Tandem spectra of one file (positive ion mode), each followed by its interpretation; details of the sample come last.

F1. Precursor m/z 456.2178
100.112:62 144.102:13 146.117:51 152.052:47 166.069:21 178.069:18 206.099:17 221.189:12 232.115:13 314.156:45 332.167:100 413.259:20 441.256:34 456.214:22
Fragments with one fitting formula: 100.112 C6H14N+. No confident formula. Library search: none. It comes off at 241 s.

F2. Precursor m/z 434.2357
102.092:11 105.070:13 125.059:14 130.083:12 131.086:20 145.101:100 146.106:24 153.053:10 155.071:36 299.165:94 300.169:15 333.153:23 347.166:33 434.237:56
Fragments with one fitting formula: 155.071 C8H11O3+, 145.101 C11H13+, 131.086 C10H11+, 105.070 C8H9+, 102.092 C5H12NO+. No confident formula. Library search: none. It comes off at 242 s.

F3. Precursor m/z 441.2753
95.049:4[C6H7O+] 107.049:11[C7H7O+] 112.076:100[C6H10NO+] 113.078:11 166.084:5 178.086:3 190.087:23[C11H12NO2+] 252.196:40[C15H26NO2+] 253.201:6 272.128:7[C16H18NO3+] 283.145:4 284.128:20[C17H18NO3+] 335.232:3 441.274:47[precursor]
Ion formula probably C26H37N2O4+. (p = 0.77). It comes off at 243 s.

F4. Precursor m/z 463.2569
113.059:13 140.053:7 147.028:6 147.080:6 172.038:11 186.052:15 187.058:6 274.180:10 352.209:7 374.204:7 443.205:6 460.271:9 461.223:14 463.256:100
Ion formula probably C26H36N2NaO4+. A better scan would help confirm this. It comes off at 245 s.

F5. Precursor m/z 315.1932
119.087:3 129.071:4 137.058:4[C6H10NaO2+] 149.058:3[C7H10NaO2+] 159.117:4[C12H15+] 171.116:3[C13H15+] 187.116:4 198.134:3 205.120:3[C11H18NaO2+] 275.198:7 281.211:3 297.181:26[C18H26NaO2+] 298.184:7 315.193:100[precursor]
Ion formula probably C18H28NaO3+. (p = 0.60). It comes off at 253 s.

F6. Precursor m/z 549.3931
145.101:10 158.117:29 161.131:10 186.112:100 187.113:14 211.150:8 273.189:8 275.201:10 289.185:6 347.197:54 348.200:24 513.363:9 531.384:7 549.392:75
Fragments with one fitting formula: 145.101 C11H13+. No confident formula. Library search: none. It comes off at 253 s.

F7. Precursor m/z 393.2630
149.021:19 152.054:10 159.115:9 161.097:8 166.068:18 167.071:9 218.096:11 315.193:32[C20H27O3+] 329.214:8 342.190:8 356.203:18 361.237:100[C22H33O4+] 362.239:28 374.213:24
Ion formula probably C23H37O5+. (p = 0.59). It comes off at 255 s.

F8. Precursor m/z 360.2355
91.056:4 105.070:6[C8H9+] 109.102:4 111.030:4 143.082:4 148.111:7 153.057:6[C11H7N+•] 166.068:8[C9H12NS+] 167.085:4[C13H11+] 192.091:4 205.110:4 328.210:13[C21H30NS+] 351.214:6 360.235:100[precursor]
Ion formula probably C22H34NOS+. (p = 0.59). It comes off at 257 s.
Possible structures for C22H33NOS [M+H]+ (probability): Curacin D, C=CCC(CCC=CC=CCCC=CC1CSC(C2CC2C)=N1)OC (0.44) | C=CCC(CCC(C)=CC=CCCC=CC1CSC(C2CC2)=N1)OC (0.04) | something else (0.52)

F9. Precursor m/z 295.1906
109.065:8[C7H9O+] 111.045:7[C6H7O2+] 121.103:11 137.060:69[C8H9O2+] 138.062:11 147.119:11 175.111:8[C12H15O+] 221.185:8 231.172:28 232.174:9 249.184:17[C16H25O2+] 275.200:24 277.180:100[C17H25O3+] 278.184:24
Ion C17H27O4+, likely [M+H]+ of C17H26O4; structure open. A better scan would help confirm this. (p = 0.90). It comes off at 258 s.

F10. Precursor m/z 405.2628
119.083:10 133.100:19 147.115:31 153.053:11 155.069:10 161.096:12[C11H13O+] 161.131:10 193.121:10 315.195:24[C20H27O3+] 347.221:100[C21H31O4+] 348.225:26 373.237:79[C23H33O4+] 374.240:33 405.263:63[precursor]
Ion formula probably C24H37O5+. A better scan would help confirm this. (p = 0.73). It comes off at 259 s.

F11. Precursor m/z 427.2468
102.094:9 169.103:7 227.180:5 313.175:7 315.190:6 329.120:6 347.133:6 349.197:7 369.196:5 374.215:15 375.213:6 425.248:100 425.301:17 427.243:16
Ion formula probably C24H36NaO5+. This ion alone may not settle the call. Much of the strong signal is not assigned to this ion. It comes off at 262 s.

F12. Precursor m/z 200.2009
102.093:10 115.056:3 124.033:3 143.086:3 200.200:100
Ion formula C12H26NO+; adduct and structure open. It comes off at 274 s.

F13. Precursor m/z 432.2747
105.069:5[C8H9+] 113.060:100[C6H9O2+] 114.063:4 119.085:4[C9H11+] 145.103:4 156.102:3 159.117:4 240.158:5[C13H22NO3+] 320.222:69[C19H30NO3+] 321.224:15 382.234:4 432.274:24[precursor]
Ion formula probably C25H38NO5+. (p = 0.68). It comes off at 279 s.

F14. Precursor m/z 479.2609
109.101:4[C8H13+] 253.070:7[C12H13O6+] 259.132:22 314.172:6[C16H26O6+•] 359.219:59[C20H32NaO4+] 360.222:16 361.222:5 379.167:6 459.364:5 476.372:10 477.373:6 479.261:100[precursor]
Ion formula probably C24H40NaO8+. A better scan would help confirm this. (p = 0.78). It comes off at 289 s.

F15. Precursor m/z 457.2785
121.102:22[C9H13+] 139.075:30[C8H11O2+] 139.112:43[C9H15O+] 141.090:21[C8H13O2+] 155.143:27[C10H19O+] 167.069:26[C9H11O3+] 213.075:28[C10H13O5+] 219.135:25 221.189:100[C15H25O+] 319.226:64[C20H31O3+] 337.236:21[C20H33O4+] 339.179:30[C18H27O6+] 357.190:21[C18H29O7+] 439.267:56[C24H39O7+]
Ion formula probably C24H41O8+. This ion alone may not settle the call. (p = 0.51). It comes off at 291 s.

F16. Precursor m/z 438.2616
130.079:2 133.069:2 165.088:4[C8H14NaO2+] 167.074:2[C12H9N+•] 221.188:4[C13H26NaO+] 222.193:3 319.227:3[C20H31O3+] 394.269:12[C24H37NNaO2+] 395.271:2 399.208:2 438.260:100[precursor]
Ion C25H37NNaO4+, likely [M+Na]+ of C25H37NO4; structure open. This ion alone may not settle the call. (p = 0.74). It comes off at 293 s.

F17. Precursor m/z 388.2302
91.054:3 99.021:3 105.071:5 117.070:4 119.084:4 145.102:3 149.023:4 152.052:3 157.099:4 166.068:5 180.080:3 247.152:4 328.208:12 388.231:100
Neutral losses: C2H4O2 to 328.208. Fragments with one fitting formula: 145.102 C11H13+, 117.070 C9H9+, 105.071 C8H9+, 91.054 C7H7+. Commonly read as 91.054 (benzyl or tropylium), though other structures fit. No confident formula. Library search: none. It comes off at 294 s.

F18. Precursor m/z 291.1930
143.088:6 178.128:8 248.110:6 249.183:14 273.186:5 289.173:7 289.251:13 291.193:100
Ion formula probably C16H28NaO3+. This ion alone may not settle the call. It comes off at 294 s.

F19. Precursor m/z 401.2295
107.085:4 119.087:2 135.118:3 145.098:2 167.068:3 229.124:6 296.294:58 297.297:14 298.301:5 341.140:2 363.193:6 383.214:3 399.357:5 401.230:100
Ion formula probably C22H34NaO5+. This ion alone may not settle the call. It comes off at 296 s.

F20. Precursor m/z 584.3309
161.061:6 222.122:9[C9H17N3NaO2+] 223.128:5[C8H19N2O5+] 274.144:11[C16H20NO3+] 278.145:2 291.191:6 315.192:2 344.191:16 345.199:3[C14H30N2NaO6+] 426.235:7[C22H33N3NaO4+] 448.241:4[C21H35N3NaO6+] 454.228:5[C23H33N3NaO5+] 455.229:2 584.331:100[precursor]
Ion formula probably C30H47N3NaO7+. (p = 0.74). It comes off at 299 s.

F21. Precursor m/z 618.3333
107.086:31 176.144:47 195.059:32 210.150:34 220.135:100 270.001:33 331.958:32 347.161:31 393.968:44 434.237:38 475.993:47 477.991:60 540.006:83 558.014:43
Fragments with one fitting formula: 107.086 C8H11+. No confident formula. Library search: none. It comes off at 305 s.

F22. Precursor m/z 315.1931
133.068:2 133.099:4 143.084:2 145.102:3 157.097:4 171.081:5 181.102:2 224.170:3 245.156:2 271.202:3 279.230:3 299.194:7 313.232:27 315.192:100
Ion formula probably C18H28NaO3+. A better scan would help confirm this. It comes off at 309 s.

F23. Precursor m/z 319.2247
97.066:5 119.084:5[C9H11+] 129.071:5 135.115:3 151.075:4[C9H11O2+] 159.117:4[C12H15+] 183.115:4 242.280:5 284.186:9 301.213:36[C18H30NaO2+] 302.211:6 303.231:4 319.224:100[precursor]
Ion formula probably C18H32NaO3+. (p = 0.59). It comes off at 320 s.

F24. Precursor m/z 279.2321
95.086:21[C7H11+] 109.102:18[C8H13+] 123.118:19 137.133:15[C10H17+] 149.132:11[C11H17+] 161.134:13 173.133:17 181.122:10[C11H17O2+] 191.142:14[C13H19O+] 195.139:14[C12H19O2+] 209.154:10[C13H21O2+] 223.171:12[C14H23O2+] 261.222:16[C18H29O+] 279.232:100[precursor]
Ion formula C18H31O2+; adduct and structure open. Class: Fatty Acyls. (p = 1.00). It comes off at 320 s.

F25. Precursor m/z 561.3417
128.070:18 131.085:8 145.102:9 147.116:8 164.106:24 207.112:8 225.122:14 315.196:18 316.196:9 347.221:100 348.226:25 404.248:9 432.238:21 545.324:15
Fragments with one fitting formula: 145.102 C11H13+, 131.085 C10H11+. No confident formula. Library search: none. It comes off at 320 s.

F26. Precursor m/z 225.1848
95.085:13[C7H11+] 105.071:13[C8H9+] 109.102:14 119.085:16[C9H11+] 123.116:11[C9H15+] 133.101:32 137.096:14[C9H13O+] 147.117:15[C11H15+] 161.131:13 163.147:8[C12H19+] 165.163:19[C12H21+] 189.164:100[C14H21+] 190.168:16 207.174:43[C14H23O+]
Ion C14H25O2+, likely [M+H]+ of C14H24O2; structure open. (p = 0.80). It comes off at 325 s.

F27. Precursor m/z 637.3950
134.095:38 183.150:21[C10H19N2O+] 220.168:26 221.170:13 301.173:14 315.206:13[C19H27N2O2+] 341.209:21 343.224:14[C17H31N2O5+] 383.233:17[C23H31N2O3+] 448.317:28[C25H42N3O4+] 448.370:12[C30H46N3+] 526.250:12 527.223:14 637.394:100[precursor]
Ion formula probably C36H53N4O6+. This ion alone may not settle the call. (p = 0.51). It comes off at 325 s.

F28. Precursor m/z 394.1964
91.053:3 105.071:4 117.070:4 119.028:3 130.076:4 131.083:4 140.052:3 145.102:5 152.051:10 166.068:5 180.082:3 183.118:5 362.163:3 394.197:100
Fragments with one fitting formula: 117.070 C9H9+. No confident formula. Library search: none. It comes off at 326 s.

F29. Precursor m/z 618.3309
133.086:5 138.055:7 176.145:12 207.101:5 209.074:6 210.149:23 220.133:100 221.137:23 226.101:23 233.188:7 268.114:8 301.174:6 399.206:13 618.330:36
Fragments with one fitting formula: 138.055 C7H8NO2+, 133.086 C6H13O3+. No confident formula. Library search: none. It comes off at 326 s.

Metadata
Species: Cyanobacteria
Mass spectrometer: maXis
Dataset: Cyanobacteria Plate 32 33 34
Keywords: cyanobacterial extracts
